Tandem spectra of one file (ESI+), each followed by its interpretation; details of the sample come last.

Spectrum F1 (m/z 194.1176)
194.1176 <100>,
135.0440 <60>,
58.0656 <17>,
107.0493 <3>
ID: Tentatively (4-carboxyphenyl)methyl-trimethylazanium, C[N+](C)(C)Cc1ccc(C(=O)O)cc1 (C11H16NO2, [M]+). Retention time: 0.0 min.
Peaks: 58.0656: C3H8N+ (C8H8O2 lost) | 107.0493: C7H7O+ (C4H9NO lost) | 135.0440: C8H7O2+ (C3H9N lost) | 194.1176: C11H16NO2+ (precursor)
Possible structures for C11H16NO2 [M]+ (probability): (4-carboxyphenyl)methyl-trimethylazanium, C[N+](C)(C)Cc1ccc(C(=O)O)cc1, p=0.58 | (3-carboxyphenyl)methyl-trimethylazanium, C[N+](C)(C)Cc1cccc(C(=O)O)c1, p=0.06 | something else, p=0.36

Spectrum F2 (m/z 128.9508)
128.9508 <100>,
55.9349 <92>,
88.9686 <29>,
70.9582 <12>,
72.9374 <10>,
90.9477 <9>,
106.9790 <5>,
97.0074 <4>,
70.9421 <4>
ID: Likely inorganic or metal-containing ion. Retention time: 0.0 min.

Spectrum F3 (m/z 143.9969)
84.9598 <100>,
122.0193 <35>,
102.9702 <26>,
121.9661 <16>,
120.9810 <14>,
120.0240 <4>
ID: Likely inorganic or metal-containing ion. Retention time: 0.1 min.

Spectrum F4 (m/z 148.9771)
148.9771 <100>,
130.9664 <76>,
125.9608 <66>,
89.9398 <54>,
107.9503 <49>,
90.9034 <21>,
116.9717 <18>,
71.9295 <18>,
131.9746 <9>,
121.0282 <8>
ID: Likely inorganic or metal-containing ion. Retention time: 0.1 min.

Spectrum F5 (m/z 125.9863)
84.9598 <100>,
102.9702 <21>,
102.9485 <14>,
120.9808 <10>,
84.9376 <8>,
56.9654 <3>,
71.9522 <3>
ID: Likely inorganic or metal-containing ion. Retention time: 0.2 min.

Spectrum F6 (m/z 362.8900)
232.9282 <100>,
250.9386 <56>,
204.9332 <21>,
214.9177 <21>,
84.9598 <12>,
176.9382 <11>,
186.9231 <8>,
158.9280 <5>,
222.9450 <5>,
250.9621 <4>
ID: Likely inorganic or metal-containing ion. Retention time: 0.2 min.

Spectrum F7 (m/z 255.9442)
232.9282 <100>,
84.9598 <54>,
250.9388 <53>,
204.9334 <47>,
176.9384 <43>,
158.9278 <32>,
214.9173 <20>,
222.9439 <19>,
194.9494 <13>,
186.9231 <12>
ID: Likely inorganic or metal-containing ion. Retention time: 0.2 min.

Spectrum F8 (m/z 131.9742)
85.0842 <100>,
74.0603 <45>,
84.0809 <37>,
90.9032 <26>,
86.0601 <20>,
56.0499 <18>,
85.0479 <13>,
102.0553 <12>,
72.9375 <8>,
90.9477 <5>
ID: Likely inorganic or metal-containing ion. This scan alone may not settle the call. Retention time: 0.2 min.

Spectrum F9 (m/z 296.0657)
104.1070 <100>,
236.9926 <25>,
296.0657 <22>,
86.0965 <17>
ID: Likely Glycero-3-phosphocholine, C[N+](C)(C)CCOP(=O)([O-])OCC(O)CO (C8H20NO6P, [M+K]+). Likely class: Glycerophospholipids. Retention time: 0.3 min.
Peaks: 86.0965: C5H12N+ | 104.1070: C5H14NO+ choline | 236.9926: C5H11KO6P+ (piece *CCOP(=O)([O-])OCC(O)CO) | 296.0657: C8H20KNO6P+ (precursor)
Possible structures for C8H20NO6P [M+K]+ (probability): Glycero-3-phosphocholine, C[N+](C)(C)CCOP(=O)([O-])OCC(O)CO, p=0.87 | something else, p=0.13

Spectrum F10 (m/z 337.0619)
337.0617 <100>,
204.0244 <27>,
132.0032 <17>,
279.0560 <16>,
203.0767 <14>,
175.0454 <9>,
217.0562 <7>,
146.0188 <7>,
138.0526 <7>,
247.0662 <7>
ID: Formula candidates: C16H14N2NaO3S+ (87% of fragment height). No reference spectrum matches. Retention time: 0.3 min.

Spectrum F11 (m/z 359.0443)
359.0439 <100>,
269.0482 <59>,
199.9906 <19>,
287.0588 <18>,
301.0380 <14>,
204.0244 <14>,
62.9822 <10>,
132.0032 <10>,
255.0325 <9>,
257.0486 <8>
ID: Formula candidates: C15H11N4O5S+ (89% of fragment height). The first would be C15H10N4O5S as [M+H]+. Assuming C15H11N4O5S+: main product ions: 301.0380 C13H9N4O3S+, 287.0588 C13H11N4O2S+, 269.0482 C13H9N4OS+, 257.0486 C12H9N4OS+. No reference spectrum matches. Retention time: 0.3 min.

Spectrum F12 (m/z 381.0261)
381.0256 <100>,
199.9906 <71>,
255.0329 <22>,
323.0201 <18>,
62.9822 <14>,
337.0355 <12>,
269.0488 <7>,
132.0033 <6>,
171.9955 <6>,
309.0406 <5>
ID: Ion formula probably C14H10ClF4N2O4+. Retention time: 0.3 min.
Peaks: 255.0329: C11H9ClFN2O2+ (C3HF3O2 lost) | 269.0488: C12H9F2NO4+• | 309.0406: C12H10ClF4N2O+ (C2O3 lost) | 323.0201: C12H8ClF4N2O2+ (C2H2O2 lost) | 337.0355: C13H10ClF4N2O2+ (CO2 lost) | 381.0256: C14H10ClF4N2O4+ (precursor)
Possible structures for C14H9ClF4N2O4 [M+H]+ (probability): flufenpyr, Cc1c(C(F)(F)F)cnn(-c2cc(OCC(=O)O)c(Cl)cc2F)c1=O, p=0.23 | something else, p=0.77

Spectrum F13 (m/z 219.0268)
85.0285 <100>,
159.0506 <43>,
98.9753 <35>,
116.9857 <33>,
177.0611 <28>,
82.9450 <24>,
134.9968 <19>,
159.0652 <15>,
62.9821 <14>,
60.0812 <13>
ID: Small ions: 85.0285 C4H5O2+. Often a marker: 85.0285 (the acylcarnitine marker); isomers are possible. Formula: undetermined. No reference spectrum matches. Retention time: 0.3 min.

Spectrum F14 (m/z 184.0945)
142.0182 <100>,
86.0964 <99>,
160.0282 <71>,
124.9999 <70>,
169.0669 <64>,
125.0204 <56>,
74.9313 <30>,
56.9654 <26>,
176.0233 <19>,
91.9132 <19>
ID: The ion is C7H15NNaO3+. This scan alone may not settle the call. Retention time: 0.3 min.

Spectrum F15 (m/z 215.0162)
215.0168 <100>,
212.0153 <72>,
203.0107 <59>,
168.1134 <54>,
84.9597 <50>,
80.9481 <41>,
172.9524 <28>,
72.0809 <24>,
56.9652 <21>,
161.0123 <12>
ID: Formula: undetermined. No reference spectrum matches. Retention time: 0.4 min.

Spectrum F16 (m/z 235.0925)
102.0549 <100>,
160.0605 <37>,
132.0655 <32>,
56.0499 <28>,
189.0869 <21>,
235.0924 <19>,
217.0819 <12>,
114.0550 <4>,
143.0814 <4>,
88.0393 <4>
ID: Likely Ethylenediaminetriacetic acid, O=C(O)CNCCN(CC(=O)O)CC(=O)O (C8H14N2O6, [M+H]+). Likely class: Carboxylic acids and derivatives. Retention time: 0.4 min.
Peaks: 56.0499: C3H6N+ (C5H9NO6 lost) | 102.0549: C4H8NO2+ (piece *CCNCC(=O)O) | 132.0655: C5H10NO3+ (C3H5NO3 lost) | 160.0605: C6H10NO4+ (piece *CCN(CC(=O)O)CC(=O)O) | 189.0869: C7H13N2O4+ (CH2O2 lost) | 217.0819: C8H13N2O5+ (H2O lost) | 235.0924: C8H15N2O6+ (precursor)
Possible structures for C8H14N2O6 [M+H]+ (probability): Ethylenediaminetriacetic acid, O=C(O)CNCCN(CC(=O)O)CC(=O)O, p=0.71 | something else, p=0.29

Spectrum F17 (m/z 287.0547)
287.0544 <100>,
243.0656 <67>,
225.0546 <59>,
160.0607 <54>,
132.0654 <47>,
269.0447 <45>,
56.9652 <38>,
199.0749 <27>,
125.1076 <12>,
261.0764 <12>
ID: Neutral losses: H2O to 269.0447, CO2 to 243.0656. Small ions: 160.0607 C6H10NO4+, 132.0654 C5H10NO3+. Formula: undetermined. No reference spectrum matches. Retention time: 0.4 min.

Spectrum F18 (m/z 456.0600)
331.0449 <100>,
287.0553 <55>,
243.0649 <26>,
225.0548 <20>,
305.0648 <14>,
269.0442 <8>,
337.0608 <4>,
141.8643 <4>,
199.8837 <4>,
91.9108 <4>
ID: Formula candidates: C18H18NO11S+ (70% of fragment height). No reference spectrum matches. Retention time: 0.4 min.

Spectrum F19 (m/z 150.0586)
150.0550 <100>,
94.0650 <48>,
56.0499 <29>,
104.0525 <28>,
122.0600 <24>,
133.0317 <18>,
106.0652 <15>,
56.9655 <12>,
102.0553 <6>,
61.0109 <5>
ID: Neutral losses: NH3 to 133.0317, CH2O2 to 104.0525, CH4S to 102.0553. Small ions: 102.0553 C4H8NO2+, 56.0499 C3H6N+. Formula: undetermined. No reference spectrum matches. Retention time: 0.4 min.

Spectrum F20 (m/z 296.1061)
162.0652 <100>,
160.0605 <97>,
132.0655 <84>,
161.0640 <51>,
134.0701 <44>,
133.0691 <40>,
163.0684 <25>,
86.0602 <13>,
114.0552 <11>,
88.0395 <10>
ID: Small ions: 132.0655 C5H10NO3+, 114.0552 C5H8NO2+, 88.0395 C3H6NO2+, 86.0602 C4H8NO+. Formula: undetermined. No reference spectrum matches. Retention time: 0.4 min.

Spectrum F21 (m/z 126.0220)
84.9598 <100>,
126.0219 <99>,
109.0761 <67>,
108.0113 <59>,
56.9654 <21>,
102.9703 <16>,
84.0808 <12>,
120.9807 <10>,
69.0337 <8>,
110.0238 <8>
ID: [M+H]+ of C2H7NO3S: Taurine, NCCS(=O)(=O)O. Much of the strong signal is not assigned to this ion. Retention time: 0.4 min.

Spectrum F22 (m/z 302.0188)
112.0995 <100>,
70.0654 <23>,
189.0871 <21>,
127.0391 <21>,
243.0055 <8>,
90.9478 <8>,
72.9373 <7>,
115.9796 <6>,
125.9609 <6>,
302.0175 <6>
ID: Small ions: 127.0391 C6H7O3+, 70.0654 C4H8N+. Often a marker: 70.0654 (proline immonium); isomers are possible. Formula: undetermined. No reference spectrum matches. Retention time: 0.5 min.

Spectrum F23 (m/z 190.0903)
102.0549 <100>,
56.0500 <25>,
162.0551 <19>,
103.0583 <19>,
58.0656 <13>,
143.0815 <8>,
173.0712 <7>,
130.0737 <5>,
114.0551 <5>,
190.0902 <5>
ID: Tentatively 2-[3-(carboxymethyl)imidazolidin-1-yl]acetic acid, O=C(O)CN1CCN(CC(=O)O)C1 (C7H12N2O4, [M+H]+). Likely class: Carboxylic acids and derivatives. What was isolated is the M+1 isotope of that ion. Retention time: 0.5 min.

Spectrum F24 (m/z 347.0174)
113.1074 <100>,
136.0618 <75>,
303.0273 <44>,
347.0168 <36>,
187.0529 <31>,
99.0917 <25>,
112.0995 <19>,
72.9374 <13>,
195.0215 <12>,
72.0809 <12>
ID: Reads as iron adduct ion (FeC10H15N2O8+). This scan alone may not settle the call. Retention time: 0.5 min.

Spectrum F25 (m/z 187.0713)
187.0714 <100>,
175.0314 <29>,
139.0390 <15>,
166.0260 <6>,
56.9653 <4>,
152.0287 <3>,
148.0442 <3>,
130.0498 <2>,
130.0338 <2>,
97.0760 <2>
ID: Ion formula probably C7H11N2O4+. This spectrum alone may not be enough to confirm it. Retention time: 0.5 min.

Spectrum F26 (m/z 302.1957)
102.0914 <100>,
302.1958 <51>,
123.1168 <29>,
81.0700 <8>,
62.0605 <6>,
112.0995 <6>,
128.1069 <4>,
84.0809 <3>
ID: Tentatively CC1(C)CC(OC(=O)CCC(=O)O)CC(C)(C)N1CCO (C15H27NO5, [M+H]+). Retention time: 0.7 min.
Peaks: 62.0605: C2H8NO+ | 81.0700: C6H9+ | 102.0914: C5H12NO+ | 123.1168: C9H15+ (C6H13NO5 lost) | 128.1069: C7H14NO+ (C8H14O4 lost) | 302.1958: C15H28NO5+ (precursor)
Possible structures for C15H27NO5 [M+H]+ (probability): CC1(C)CC(OC(=O)CCC(=O)O)CC(C)(C)N1CCO, p=0.65 | CC1(C)CC(O)CC(C)(C)N1CCOC(=O)CCC(=O)O, p=0.05 | CCON1C(C)(C)CC(OC(=O)CCC(=O)O)CC1(C)C, p=0.04 | CC(O)N1C(C)(C)CC(OC(=O)CCC(=O)O)CC1(C)C, p=0.03 | something else, p=0.23

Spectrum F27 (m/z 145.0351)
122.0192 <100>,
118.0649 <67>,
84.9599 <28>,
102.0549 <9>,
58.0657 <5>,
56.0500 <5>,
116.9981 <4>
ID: Formula: undetermined. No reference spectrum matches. Retention time: 0.8 min.

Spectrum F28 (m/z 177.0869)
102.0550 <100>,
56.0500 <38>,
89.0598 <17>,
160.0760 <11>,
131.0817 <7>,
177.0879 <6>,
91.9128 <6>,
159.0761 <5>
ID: Tentatively Ethylenediaminediacetic acid, O=C(O)CNCCNCC(=O)O (C6H12N2O4, [M+H]+). Likely class: Carboxylic acids and derivatives. Retention time: 0.8 min.
Peaks: 56.0500: C3H6N+ (C3H7NO4 lost) | 89.0598: C4H9O2+ (C2H4N2O2 lost) | 102.0550: C4H8NO2+ (C2H5NO2 lost) | 131.0817: C5H11N2O2+ (CH2O2 lost) | 159.0761: C6H11N2O3+ (H2O lost) | 177.0879: C6H13N2O4+ (precursor)
Possible structures for C6H12N2O4 [M+H]+ (probability): Ethylenediaminediacetic acid, O=C(O)CNCCNCC(=O)O, p=0.70 | 2-[2-aminoethyl(carboxymethyl)amino]acetic acid, NCCN(CC(=O)O)CC(=O)O, p=0.11 | something else, p=0.19

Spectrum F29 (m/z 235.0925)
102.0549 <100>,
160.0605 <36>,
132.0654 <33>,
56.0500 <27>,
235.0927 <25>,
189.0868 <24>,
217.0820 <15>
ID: Likely Ethylenediaminetriacetic acid, O=C(O)CNCCN(CC(=O)O)CC(=O)O (C8H14N2O6, [M+H]+). Likely class: Carboxylic acids and derivatives. Retention time: 0.9 min.
Peaks: 56.0500: C3H6N+ (C5H9NO6 lost) | 102.0549: C4H8NO2+ (piece *CCNCC(=O)O) | 132.0654: C5H10NO3+ (C3H5NO3 lost) | 160.0605: C6H10NO4+ (piece *CCN(CC(=O)O)CC(=O)O) | 189.0868: C7H13N2O4+ (CH2O2 lost) | 217.0820: C8H13N2O5+ (H2O lost) | 235.0927: C8H15N2O6+ (precursor)
Possible structures for C8H14N2O6 [M+H]+ (probability): Ethylenediaminetriacetic acid, O=C(O)CNCCN(CC(=O)O)CC(=O)O, p=0.71 | something else, p=0.29

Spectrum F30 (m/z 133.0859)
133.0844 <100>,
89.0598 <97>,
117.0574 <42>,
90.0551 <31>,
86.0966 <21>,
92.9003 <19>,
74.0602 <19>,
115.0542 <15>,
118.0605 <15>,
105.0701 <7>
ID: Small ions: 90.0551 C3H8NO2+, 89.0598 C4H9O2+, 74.0602 C3H8NO+. Often a marker: 89.0598 (polyethylene glycol unit); isomers are possible. Formula: undetermined. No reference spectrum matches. Retention time: 0.9 min.

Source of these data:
Organism or sample type: Mus musculus
Acquired on: Q Exactive
Method: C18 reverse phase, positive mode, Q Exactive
Material: blood plasma
Social defeat: yes
Latitude and longitude as deposited: 40.10 N, 107.25 W
Time: day 64
Setting: normal light:dark cycle
Strain: C57BL/6N
Treatment: vehicle (borate-buffered saline)
Data set: ONR Primary - plasma
